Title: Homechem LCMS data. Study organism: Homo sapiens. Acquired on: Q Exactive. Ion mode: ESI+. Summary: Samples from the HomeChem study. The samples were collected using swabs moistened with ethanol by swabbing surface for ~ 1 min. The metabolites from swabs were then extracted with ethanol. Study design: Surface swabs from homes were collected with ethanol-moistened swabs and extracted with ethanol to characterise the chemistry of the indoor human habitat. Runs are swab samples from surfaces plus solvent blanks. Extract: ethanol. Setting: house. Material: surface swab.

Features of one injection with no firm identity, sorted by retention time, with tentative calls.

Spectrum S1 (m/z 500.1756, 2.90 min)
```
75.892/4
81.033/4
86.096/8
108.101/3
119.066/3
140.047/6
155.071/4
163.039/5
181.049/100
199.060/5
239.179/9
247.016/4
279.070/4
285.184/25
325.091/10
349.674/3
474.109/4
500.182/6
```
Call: [M+NH4]+ of C22H26O12; a weak lead is 4-Hydroxy-2-methoxyphenol 1-O-(6-O-syringoyl)glucoside, COc1cc(O)ccc1OC1OC(COC(=O)c2cc(OC)c(O)c(OC)c2)C(O)C(O)C1O or something close to it. Estimated probability 0.51.
Candidates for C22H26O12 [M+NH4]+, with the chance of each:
4-Hydroxy-2-methoxyphenol 1-O-(6-O-syringoyl)glucoside, COc1cc(O)ccc1OC1OC(COC(=O)c2cc(OC)c(O)c(OC)c2)C(O)C(O)C1O: 0.29
COc1cc(OC2OC(COC(=O)c3cc(OC)c(O)c(OC)c3)C(O)C(O)C2O)ccc1O: 0.25
COc1ccc(OC2OC(COC(=O)c3cc(OC)c(O)c(OC)c3)C(O)C(O)C2O)c(O)c1: 0.06
other: 0.40

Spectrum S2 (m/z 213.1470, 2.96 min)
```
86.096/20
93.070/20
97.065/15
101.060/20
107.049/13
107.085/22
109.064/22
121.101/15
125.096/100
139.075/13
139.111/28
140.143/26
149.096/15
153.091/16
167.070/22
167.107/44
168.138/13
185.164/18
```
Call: Small ions: 140.143 C9H18N+, 139.111 C9H15O+, 107.085 C8H11+, 101.060 C5H9O2+, 93.070 C7H9+.

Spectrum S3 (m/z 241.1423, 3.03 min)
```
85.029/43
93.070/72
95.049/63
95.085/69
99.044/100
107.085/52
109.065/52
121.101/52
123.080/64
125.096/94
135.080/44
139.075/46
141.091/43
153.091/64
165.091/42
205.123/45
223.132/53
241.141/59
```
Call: Mass differences fit H2O to 223.132, C6H10O4 to 95.085. Likely formula C13H20O4 ([M+H]+, ion C13H21O4+). Estimated probability 0.80.

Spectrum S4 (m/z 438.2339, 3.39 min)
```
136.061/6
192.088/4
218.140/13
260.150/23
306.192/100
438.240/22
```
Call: Mass differences fit C5H8O4 to 306.192.

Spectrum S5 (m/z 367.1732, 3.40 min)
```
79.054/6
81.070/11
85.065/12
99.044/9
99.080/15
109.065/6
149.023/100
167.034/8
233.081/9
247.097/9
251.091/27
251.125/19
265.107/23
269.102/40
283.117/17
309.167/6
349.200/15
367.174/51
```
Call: Small ions: 99.080 C6H11O+, 99.044 C5H7O2+, 85.065 C5H9O+, 81.070 C6H9+, 79.054 C6H7+. Formula candidates: C19H27O7+ (score 0.67, explains 83%); C17H28NaO7+ (score 0.13, explains 81%).

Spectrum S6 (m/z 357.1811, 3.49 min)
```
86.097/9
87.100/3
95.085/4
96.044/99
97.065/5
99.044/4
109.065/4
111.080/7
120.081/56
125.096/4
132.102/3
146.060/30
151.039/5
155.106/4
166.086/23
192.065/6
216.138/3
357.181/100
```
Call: Likely formula C20H24N2O4 ([M+H]+, ion C20H25N2O4+). Class: Carboxylic acids and derivatives. Estimated probability 0.83.

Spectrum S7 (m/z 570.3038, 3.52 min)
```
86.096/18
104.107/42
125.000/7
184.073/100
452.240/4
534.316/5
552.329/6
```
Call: Small ions: 104.107 C5H14NO+, 86.096 C5H12N+. Formula candidates: C25H49NO11P+ (score 0.52, explains 86%); C30H45NNaO8+ (score 0.27, explains 86%).

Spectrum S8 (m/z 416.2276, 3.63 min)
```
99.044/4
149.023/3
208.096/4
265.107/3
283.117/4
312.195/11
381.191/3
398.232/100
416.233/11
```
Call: Tentative composition C20H34NO8+. Another ion of the same compound would help confirm this. Much of the strong signal is not assigned to this ion.

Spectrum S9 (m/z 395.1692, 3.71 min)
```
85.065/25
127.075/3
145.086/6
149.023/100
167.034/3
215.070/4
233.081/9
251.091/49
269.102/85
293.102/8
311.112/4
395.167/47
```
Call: Assigned ions: 269.102 C13H17O6+, 251.091 C13H15O5+, 149.023 C8H5O3+. Likely formula C20H26O8 ([M+H]+, ion C20H27O8+). Estimated probability 0.79.

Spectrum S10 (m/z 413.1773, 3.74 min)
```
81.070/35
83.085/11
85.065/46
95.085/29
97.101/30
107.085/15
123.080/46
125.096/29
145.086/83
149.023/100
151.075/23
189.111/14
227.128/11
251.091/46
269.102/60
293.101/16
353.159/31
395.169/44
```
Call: Small ions: 145.086 C7H13O3+, 123.080 C8H11O+, 97.101 C7H13+, 85.065 C5H9O+, 81.070 C6H9+.

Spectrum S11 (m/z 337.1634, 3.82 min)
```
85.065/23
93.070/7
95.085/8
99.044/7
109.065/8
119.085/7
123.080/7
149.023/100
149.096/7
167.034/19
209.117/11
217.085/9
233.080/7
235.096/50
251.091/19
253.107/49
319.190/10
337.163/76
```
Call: Small ions: 149.096 C10H13O+, 109.065 C7H9O+, 95.085 C7H11+, 93.070 C7H9+, 85.065 C5H9O+. Formula candidates: C18H25O6+ (score 0.89, explains 96%). Top candidate: [M+H]+ of C18H24O6.

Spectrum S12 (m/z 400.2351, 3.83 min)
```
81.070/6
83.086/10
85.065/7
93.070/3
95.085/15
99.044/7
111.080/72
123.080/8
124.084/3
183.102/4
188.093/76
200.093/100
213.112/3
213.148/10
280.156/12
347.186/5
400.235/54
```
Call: Small ions: 123.080 C8H11O+, 111.080 C7H11O+, 95.085 C7H11+, 85.065 C5H9O+, 83.086 C6H11+.

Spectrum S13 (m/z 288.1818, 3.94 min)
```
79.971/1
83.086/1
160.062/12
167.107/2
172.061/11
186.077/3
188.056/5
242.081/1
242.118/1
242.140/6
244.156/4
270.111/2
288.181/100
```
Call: Mass differences fit C2H6O to 242.140. Fragments: 172.061 C8H6N5+, 160.062 C7H6N5+. Likely formula C15H21N5O ([M+H]+, ion C15H22N5O+). Estimated probability 0.73.

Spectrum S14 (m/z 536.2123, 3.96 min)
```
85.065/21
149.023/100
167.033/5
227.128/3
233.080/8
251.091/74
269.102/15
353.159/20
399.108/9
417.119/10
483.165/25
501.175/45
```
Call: Mass differences fit H2O + NH3 to 501.175. Fragments: 501.175 C26H29O10+, 483.165 C26H27O9+, 353.159 C18H25O7+, 251.091 C13H15O5+, 149.023 C8H5O3+, 85.065 C5H9O+. Tentative composition C26H34NO11+. Estimated probability 0.71.

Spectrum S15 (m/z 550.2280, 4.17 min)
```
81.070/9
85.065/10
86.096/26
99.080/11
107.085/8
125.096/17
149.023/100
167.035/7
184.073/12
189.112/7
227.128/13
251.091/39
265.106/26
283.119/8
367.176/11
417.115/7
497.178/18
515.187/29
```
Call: Tentative composition C27H36NO11+. Another ion of the same compound would help confirm this. Estimated probability 0.87.
